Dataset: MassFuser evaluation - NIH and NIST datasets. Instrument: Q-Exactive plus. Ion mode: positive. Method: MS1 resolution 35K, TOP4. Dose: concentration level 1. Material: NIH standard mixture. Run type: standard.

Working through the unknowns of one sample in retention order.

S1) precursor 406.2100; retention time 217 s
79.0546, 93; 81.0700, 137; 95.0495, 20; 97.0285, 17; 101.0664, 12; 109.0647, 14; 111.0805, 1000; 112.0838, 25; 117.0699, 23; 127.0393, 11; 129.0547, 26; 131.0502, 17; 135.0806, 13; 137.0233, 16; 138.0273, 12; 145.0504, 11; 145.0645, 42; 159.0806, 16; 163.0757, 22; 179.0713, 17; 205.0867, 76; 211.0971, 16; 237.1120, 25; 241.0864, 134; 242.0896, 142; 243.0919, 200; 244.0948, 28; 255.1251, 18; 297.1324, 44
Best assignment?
Fragments with one fitting formula: 111.0805 C7H11O+, 81.0700 C6H9+, 79.0546 C6H7+.

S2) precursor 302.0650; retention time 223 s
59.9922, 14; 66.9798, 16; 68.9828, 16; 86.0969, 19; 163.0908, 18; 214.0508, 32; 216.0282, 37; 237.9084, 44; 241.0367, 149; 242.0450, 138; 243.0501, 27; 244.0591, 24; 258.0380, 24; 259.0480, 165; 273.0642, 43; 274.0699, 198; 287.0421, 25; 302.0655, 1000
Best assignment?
Mass differences fit CO to 274.0699, C2H4O2 to 242.0450. Fragments with one fitting formula: 86.0969 C5H12N+.

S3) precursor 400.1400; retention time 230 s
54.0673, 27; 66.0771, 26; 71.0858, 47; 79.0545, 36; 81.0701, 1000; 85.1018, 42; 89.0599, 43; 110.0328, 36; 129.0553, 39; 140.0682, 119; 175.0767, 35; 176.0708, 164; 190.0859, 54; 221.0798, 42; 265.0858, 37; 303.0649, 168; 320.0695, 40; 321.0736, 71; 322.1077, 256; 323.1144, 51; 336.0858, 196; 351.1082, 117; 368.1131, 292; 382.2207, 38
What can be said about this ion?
Mass differences fit CH4O to 368.1131. Formula candidates: C21H22NO7+, score 0.62. If right, neutral C21H21NO7, [M+H]+. If C21H22NO7+: assigned ions: 368.1131 C20H18NO6+, 336.0858 C19H14NO5+, 322.1077 C19H16NO4+, 303.0649 C19H11O4+, 190.0859 C11H12NO2+, 176.0708 C10H10NO2+, 89.0599 C4H9O2+, 85.1018 C6H13+, 81.0701 C6H9+, 71.0858 C5H11+.
